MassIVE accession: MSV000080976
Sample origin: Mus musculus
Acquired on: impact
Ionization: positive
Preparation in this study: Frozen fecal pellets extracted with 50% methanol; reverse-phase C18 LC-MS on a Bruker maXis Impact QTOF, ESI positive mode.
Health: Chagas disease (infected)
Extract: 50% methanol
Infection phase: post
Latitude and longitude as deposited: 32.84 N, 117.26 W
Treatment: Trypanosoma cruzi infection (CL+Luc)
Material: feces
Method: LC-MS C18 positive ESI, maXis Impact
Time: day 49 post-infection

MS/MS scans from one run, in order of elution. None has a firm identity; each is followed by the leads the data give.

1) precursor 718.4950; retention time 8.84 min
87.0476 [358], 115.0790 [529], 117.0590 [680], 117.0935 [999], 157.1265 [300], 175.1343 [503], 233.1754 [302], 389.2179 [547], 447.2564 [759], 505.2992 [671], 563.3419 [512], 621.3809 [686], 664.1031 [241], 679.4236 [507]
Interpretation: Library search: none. Formula: undetermined.

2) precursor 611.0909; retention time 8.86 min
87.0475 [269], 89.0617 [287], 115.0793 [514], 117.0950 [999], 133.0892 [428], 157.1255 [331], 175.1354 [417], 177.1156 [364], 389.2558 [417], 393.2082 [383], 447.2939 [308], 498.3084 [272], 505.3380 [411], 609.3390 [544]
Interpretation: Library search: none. Formula: undetermined. Low-mass fragments fit 89.0617 C4H9O2+.

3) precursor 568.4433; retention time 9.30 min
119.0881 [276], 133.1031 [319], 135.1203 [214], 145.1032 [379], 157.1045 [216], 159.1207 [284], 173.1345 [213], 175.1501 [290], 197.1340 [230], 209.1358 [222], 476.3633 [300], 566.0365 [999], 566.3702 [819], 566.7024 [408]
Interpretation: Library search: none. Formula: undetermined.

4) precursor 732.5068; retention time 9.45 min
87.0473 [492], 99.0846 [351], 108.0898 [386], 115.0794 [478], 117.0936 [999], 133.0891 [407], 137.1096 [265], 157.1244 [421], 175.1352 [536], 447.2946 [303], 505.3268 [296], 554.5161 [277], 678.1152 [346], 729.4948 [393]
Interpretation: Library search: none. Formula: undetermined. Low-mass fragments fit 157.1244 C9H17O2+, 137.1096 C8H13N2+.

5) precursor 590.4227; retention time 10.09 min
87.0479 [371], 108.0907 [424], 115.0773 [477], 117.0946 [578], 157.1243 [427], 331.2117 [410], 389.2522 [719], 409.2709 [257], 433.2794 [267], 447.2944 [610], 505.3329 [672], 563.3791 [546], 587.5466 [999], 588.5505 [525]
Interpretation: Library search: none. Formula: undetermined. Low-mass fragments fit 157.1243 C9H17O2+, 115.0773 C6H11O2+.

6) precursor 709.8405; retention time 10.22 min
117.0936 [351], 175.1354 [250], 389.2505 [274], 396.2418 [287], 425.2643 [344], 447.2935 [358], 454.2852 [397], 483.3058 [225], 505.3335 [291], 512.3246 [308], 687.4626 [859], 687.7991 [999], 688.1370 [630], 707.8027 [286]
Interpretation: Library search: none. Formula: undetermined.
